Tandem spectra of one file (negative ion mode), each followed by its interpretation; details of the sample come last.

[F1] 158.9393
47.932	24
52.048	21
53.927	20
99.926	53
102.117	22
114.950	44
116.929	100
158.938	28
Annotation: Reads as metal adduct ion. Estimated probability 0.82. It comes off at 13.8 min. CE 77.

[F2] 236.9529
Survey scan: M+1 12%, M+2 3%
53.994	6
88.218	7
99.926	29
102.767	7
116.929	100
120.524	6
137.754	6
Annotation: Reads as inorganic or metal-containing ion. This scan alone may not settle the call. Estimated probability 0.78. It comes off at 13.8 min. CE 77.

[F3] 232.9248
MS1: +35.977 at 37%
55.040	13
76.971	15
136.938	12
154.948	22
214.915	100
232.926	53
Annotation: Reads as inorganic or metal-containing ion. Estimated probability 0.80. It comes off at 13.9 min. CE 77.

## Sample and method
Organism: Escherichia coli
MS platform: Thermo Orbitrap Exploris 240
Sample metadata: strain: clinical isolate; material: bacterial cell pellet; time: 4 h; dose: 4x MIC
Dataset: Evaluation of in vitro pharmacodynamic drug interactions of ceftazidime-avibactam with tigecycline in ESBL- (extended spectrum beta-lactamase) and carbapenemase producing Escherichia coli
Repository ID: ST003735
